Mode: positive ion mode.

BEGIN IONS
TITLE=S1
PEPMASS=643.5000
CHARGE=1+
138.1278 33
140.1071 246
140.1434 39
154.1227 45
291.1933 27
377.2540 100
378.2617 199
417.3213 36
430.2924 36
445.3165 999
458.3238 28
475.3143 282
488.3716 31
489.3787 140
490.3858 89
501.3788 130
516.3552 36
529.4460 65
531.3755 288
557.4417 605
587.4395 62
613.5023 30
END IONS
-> Likely inorganic or metal-containing ion. This scan alone may not settle the call. Confidence 0.78. RT = 23.4 min

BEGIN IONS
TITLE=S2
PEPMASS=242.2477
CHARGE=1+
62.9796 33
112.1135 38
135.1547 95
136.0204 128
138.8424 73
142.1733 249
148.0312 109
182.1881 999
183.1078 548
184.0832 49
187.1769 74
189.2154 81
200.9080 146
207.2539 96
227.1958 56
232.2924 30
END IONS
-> Ion formula probably C15H32NO+. This scan alone may not settle the call. Much of the strong signal is not assigned to this ion. RT = 23.3 min

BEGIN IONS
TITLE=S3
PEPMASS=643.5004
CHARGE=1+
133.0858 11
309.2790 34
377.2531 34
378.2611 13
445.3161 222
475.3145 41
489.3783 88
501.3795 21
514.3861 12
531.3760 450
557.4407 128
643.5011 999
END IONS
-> Likely inorganic or metal-containing ion. This scan alone may not settle the call. Confidence 0.78. RT = 22.3 min

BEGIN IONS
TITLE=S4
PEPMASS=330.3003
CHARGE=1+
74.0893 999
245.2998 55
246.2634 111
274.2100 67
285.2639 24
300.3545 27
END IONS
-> Ion formula C19H40NO3+; adduct and structure open. This scan alone may not settle the call. Much of the strong signal is not assigned to this ion. RT = 23.5 min

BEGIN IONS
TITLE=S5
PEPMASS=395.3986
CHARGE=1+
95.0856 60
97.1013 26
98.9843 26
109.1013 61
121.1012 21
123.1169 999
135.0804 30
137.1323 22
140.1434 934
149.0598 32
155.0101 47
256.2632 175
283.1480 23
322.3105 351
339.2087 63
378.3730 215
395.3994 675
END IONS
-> [M+H]+ of C25H50N2O; a weak lead is N-(2,2,6,6-tetramethylpiperidin-4-yl)hexadecanamide, CCCCCCCCCCCCCCCC(=O)NC1CC(C)(C)NC(C)(C)C1 or something close to it. Confidence 0.63. RT = 22.7 min.
Possible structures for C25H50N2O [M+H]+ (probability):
  N-(2,2,6,6-tetramethylpiperidin-4-yl)hexadecanamide, CCCCCCCCCCCCCCCC(=O)NC1CC(C)(C)NC(C)(C)C1, p=63%
  something else, p=37%
Fragment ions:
  m/z 95.0856 C7H11+
  m/z 109.1013 C8H13+
  m/z 123.1169 C9H15+
  m/z 140.1434 C9H18N+
  m/z 256.2632 C16H34NO+
  m/z 322.3105 C21H40NO+ (loss of C4H11N)
  m/z 378.3730 C25H48NO+ (loss of NH3)
  m/z 395.3994 C25H51N2O+ (precursor)

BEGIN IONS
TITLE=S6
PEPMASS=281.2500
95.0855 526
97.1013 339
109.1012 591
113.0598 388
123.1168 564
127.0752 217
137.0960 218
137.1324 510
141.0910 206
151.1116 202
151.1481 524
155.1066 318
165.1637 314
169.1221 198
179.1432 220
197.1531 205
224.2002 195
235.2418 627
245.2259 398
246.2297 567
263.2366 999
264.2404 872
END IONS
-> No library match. No confident formula. RT = 22.3 min

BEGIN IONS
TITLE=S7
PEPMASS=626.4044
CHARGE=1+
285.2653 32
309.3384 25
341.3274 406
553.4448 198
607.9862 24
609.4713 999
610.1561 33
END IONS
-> Ion formula C37H56NO7+; adduct and structure open. This scan alone may not settle the call. Much of the strong signal is not assigned to this ion. RT = 22.8 min

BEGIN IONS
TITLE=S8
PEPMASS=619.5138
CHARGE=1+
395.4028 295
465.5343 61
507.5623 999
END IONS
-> Likely inorganic or metal-containing ion. This scan alone may not settle the call. Confidence 0.78. RT = 23.4 min

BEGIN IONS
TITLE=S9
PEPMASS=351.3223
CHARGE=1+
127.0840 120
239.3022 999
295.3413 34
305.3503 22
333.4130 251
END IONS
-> Ion formula probably C19H39N6+. This scan alone may not settle the call. RT = 23.0 min

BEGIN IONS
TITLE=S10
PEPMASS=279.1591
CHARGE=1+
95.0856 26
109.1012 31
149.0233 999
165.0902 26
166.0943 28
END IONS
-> [M+H]+ of C16H22O4; a weak lead is Dibutyl phthalate, CCCCOC(=O)c1ccccc1C(=O)OCCCC or something close to it. Confidence 0.51. RT = 23.8 min.
Possible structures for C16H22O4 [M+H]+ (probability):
  Dibutyl phthalate, CCCCOC(=O)c1ccccc1C(=O)OCCCC, p=51%
  Diisobutyl phthalate, CC(C)COC(=O)c1ccccc1C(=O)OCC(C)C, p=7%
  MEHP, CCCCC(CC)COC(=O)c1ccccc1C(=O)O, p=5%
  something else, p=37%
Fragment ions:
  m/z 149.0233 C8H5O3+

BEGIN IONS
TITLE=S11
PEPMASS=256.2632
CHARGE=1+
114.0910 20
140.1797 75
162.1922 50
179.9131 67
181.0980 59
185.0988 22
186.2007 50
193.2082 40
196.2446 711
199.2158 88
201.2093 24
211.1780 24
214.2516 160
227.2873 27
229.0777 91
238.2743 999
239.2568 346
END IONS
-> Ion formula C16H34NO+; adduct and structure open. This scan alone may not settle the call. Much of the strong signal is not assigned to this ion. RT = 23.3 min

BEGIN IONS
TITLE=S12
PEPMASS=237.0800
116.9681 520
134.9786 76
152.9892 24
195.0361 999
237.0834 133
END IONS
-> Likely calcium adduct ion: CaC8H21O3S+. Confidence 0.93. RT = 22.9 min

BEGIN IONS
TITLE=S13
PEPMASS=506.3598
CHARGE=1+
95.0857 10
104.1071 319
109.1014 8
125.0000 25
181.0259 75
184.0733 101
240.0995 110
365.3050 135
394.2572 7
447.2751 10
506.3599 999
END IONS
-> Likely formula C26H52NO6P ([M+H]+, ion C26H53NO6P+). Likely class: Glycerophospholipids. Confidence 0.98. RT = 22.4 min.
Fragment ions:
  m/z 104.1071 C5H14NO+
  m/z 125.0000 C2H6O4P+
  m/z 181.0259 C5H10O5P+
  m/z 184.0733 C5H15NO4P+
  m/z 240.0995 C8H19NO5P+
  m/z 365.3050 C23H41O3+
  m/z 506.3599 C26H53NO6P+ (precursor)

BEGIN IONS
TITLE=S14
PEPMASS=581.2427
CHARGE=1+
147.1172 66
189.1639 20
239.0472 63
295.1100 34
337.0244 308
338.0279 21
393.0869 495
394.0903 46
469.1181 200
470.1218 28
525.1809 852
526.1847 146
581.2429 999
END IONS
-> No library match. No confident formula. Mass differences fit C4H8 to 525.1809. By mass alone: 147.1172 C11H15+. RT = 23.8 min

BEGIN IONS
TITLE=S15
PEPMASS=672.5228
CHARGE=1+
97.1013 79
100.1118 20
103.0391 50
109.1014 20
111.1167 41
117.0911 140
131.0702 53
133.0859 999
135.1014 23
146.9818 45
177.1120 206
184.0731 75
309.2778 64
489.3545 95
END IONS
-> Likely formula C34H70O11 ([M+NH4]+, ion C34H74NO11+). This scan alone may not settle the call. Confidence 0.87. RT = 23.0 min.
Possible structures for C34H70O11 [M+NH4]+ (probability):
  CCCCCCCCCCCCCCOCCOCCOCCOCCOCCOCCOCCOCCOCCOCCO, p=39%
  something else, p=61%
Fragment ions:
  m/z 97.1013 C7H13+
  m/z 103.0391 C4H7O3+
  m/z 111.1167 C8H15+
  m/z 117.0911 C6H13O2+
  m/z 131.0702 C6H11O3+
  m/z 133.0859 C6H13O3+
  m/z 177.1120 C8H17O4+
  m/z 309.2778 C20H37O2+

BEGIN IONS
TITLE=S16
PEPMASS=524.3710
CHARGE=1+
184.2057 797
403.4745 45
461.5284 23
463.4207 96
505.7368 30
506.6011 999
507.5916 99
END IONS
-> Ion formula probably C26H55NO7P+. Much of the strong signal is not assigned to this ion. RT = 23.6 min

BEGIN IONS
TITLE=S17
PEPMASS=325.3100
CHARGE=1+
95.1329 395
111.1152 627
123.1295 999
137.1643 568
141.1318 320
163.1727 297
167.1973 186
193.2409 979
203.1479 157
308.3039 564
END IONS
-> Ion formula C21H41O2+; adduct and structure open. This scan alone may not settle the call. Much of the strong signal is not assigned to this ion. RT = 22.8 min

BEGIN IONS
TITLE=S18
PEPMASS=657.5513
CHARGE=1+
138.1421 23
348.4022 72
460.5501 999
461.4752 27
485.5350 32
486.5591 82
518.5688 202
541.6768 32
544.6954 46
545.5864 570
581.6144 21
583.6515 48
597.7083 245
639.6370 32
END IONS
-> Likely inorganic or metal-containing ion. This scan alone may not settle the call. Confidence 0.74. RT = 22.9 min

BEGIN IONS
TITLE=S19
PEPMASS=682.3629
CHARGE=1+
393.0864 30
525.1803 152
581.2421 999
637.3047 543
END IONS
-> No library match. Candidate ion formulas, none certain: C31H56NO15+ 0.39. Mass differences fit C2H7N to 637.3047. RT = 23.8 min

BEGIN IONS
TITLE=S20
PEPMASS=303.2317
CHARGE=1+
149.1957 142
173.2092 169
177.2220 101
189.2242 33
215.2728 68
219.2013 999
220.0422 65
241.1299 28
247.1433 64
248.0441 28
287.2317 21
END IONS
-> Ion formula probably C20H31O2+. This scan alone may not settle the call. Much of the strong signal is not assigned to this ion. RT = 23.2 min

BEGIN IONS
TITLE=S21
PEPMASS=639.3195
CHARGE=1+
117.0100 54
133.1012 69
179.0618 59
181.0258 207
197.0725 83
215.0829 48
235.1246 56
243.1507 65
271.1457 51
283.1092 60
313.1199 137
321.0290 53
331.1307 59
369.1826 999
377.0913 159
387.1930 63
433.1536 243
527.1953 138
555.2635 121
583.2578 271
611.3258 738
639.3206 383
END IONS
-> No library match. No confident formula. Mass differences fit CO to 611.3258, C4H8 to 583.2578. By mass alone: 133.1012 C10H13+. RT = 23.1 min

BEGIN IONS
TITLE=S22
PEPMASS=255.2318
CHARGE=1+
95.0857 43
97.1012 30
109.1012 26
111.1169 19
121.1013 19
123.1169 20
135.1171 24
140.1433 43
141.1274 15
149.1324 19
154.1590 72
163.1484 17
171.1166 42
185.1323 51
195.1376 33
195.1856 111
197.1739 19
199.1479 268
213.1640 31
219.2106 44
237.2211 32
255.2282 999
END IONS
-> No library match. No confident formula. Mass differences fit H2O to 237.2211, 2 H2O to 219.2106. By mass alone: 123.1169 C9H15+, 111.1169 C8H15+, 109.1012 C8H13+, 97.1012 C7H13+, 95.0857 C7H11+. RT = 22.2 min

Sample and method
Species: Homo sapiens
Mass spectrometer: LTQ Orbitrap Velos
Sample metadata: method: lipidomics LC-MS/MS positive mode, HSS T3 column, LTQ Orbitrap Velos; material: primary human airway epithelial cells; time: 48 h; treatment: icMERS-CoV infection
Data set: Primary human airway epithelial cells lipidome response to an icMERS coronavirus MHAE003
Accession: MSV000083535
